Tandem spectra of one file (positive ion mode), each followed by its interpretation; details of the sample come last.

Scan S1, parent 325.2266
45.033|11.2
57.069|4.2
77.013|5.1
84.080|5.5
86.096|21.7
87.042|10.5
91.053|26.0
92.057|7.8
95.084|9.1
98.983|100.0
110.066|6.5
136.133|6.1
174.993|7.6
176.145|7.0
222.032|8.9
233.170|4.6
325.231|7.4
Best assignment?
The ion is C21H29N2O+. Much of the strong signal is not assigned to this ion. Retention time: 246 s.

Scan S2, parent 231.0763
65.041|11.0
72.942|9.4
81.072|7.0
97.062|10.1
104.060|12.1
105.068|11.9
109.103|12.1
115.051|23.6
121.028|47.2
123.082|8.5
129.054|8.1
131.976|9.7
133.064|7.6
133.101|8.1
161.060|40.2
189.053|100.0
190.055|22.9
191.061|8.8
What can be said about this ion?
The ion is C7H16N2NaO3S+. This ion alone may not settle the call. Much of the strong signal is not assigned to this ion. Retention time: 170 s.

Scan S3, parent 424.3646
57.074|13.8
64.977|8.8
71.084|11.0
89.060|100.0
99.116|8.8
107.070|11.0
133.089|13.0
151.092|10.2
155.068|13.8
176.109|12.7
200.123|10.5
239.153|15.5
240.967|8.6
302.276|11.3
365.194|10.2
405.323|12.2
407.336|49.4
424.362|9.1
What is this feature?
Fragments with one fitting formula: 107.070 C4H11O3+, 99.116 C7H15+, 89.060 C4H9O2+. Possible markers: 89.060 (polyethylene glycol unit). No confident formula. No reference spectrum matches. Retention time: 524 s.

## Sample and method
Species: Nepenthes x ventrata
Mass spectrometer: Bruker Daltonics maXis series
Sample metadata: extract: non-polar (MTBE); method: diluted 1:10 injection, positive mode; treatment: untreated (no prey); time: 72 h; material: leaf blade
Data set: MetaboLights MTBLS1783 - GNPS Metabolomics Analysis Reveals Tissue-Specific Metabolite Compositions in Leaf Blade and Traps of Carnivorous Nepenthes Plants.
